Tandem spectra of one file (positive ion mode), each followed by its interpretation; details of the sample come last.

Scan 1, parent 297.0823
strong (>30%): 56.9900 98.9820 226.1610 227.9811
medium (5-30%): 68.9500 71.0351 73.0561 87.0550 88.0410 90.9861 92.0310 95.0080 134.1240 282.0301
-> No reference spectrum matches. No confident formula. Retention 2.6 min.

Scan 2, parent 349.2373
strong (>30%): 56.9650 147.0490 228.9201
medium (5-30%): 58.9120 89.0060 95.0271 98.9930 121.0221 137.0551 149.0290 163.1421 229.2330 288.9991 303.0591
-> Ion formula probably C21H33O4+. Much of the strong signal is not assigned to this ion. Retention 2.6 min.

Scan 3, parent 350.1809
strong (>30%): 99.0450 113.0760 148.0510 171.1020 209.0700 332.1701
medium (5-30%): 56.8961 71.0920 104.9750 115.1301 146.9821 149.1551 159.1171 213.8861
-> Ion formula probably C15H28NO8+. Much of the strong signal is not assigned to this ion. Retention 2.6 min.

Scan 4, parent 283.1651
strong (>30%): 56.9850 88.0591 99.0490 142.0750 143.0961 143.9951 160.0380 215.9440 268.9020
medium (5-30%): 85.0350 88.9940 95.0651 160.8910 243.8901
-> Ion formula probably C14H23N2O4+. This scan alone may not settle the call. Much of the strong signal is not assigned to this ion. Retention 2.6 min.

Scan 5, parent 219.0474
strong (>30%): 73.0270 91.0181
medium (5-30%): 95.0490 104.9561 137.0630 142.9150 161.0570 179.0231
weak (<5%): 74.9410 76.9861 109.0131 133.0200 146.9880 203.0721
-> Ion formula probably C12H11O2S+. This ion alone may not settle the call. Retention 2.7 min.
Annotated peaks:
95.0490 = C6H7O+

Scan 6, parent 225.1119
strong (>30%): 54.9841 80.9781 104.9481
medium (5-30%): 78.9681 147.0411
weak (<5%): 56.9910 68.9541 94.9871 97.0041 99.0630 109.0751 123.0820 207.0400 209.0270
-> Composition C12H17O4+; not identified further. This scan alone may not settle the call. Much of the strong signal is not assigned to this ion. Retention 2.7 min.

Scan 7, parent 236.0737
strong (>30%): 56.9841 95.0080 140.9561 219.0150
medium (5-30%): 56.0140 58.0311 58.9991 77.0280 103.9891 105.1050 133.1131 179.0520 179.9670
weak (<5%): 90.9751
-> Composition C12H14NO2S+; not identified further. This scan alone may not settle the call. Much of the strong signal is not assigned to this ion. Retention 2.7 min.

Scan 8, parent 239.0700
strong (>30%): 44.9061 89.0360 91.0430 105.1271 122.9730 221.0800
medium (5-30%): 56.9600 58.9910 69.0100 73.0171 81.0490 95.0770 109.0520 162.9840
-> Ion formula probably C15H11O3+. This scan alone may not settle the call. Much of the strong signal is not assigned to this ion. Retention 2.7 min.

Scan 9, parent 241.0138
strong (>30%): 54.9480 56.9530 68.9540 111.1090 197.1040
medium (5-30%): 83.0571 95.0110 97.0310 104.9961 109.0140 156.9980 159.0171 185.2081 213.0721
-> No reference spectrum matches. No confident formula. Retention 2.7 min.

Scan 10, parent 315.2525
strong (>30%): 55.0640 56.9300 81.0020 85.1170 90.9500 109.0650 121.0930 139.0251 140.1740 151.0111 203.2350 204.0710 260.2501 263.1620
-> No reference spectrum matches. No confident formula. Retention 2.7 min.

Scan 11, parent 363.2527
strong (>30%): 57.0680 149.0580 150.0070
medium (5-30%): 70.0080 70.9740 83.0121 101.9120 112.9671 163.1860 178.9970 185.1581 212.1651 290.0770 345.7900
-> Ion formula probably C22H35O4+. Much of the strong signal is not assigned to this ion. Retention 2.7 min.

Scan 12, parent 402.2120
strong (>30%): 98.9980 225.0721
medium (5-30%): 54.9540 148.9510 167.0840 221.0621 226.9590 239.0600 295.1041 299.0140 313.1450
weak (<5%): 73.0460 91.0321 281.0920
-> Reads as siloxane background ion. This scan alone may not settle the call. Retention 2.7 min.

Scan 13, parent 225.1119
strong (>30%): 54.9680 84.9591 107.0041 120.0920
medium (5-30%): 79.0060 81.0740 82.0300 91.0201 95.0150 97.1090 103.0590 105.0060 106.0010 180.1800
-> Composition C12H17O4+; not identified further. This scan alone may not settle the call. Much of the strong signal is not assigned to this ion. Retention 2.7 min.

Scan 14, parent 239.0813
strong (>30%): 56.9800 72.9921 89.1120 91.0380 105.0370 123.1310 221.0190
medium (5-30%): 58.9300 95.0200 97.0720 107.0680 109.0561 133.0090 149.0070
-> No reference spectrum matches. No confident formula. Retention 2.7 min.

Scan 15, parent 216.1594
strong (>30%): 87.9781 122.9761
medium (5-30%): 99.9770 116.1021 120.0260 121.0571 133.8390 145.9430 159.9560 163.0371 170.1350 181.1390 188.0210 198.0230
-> Ion formula probably C11H22NO3+. Much of the strong signal is not assigned to this ion. Retention 2.7 min.

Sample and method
Sample origin: Homo sapiens
MS platform: Orbitrap Eclipse
Material: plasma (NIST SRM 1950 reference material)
Method: MS/MS in quadrupole linear ion trap
Study: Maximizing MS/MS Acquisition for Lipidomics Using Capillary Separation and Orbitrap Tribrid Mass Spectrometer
Keywords: lipidomics, nanoLC, tribrid instrument
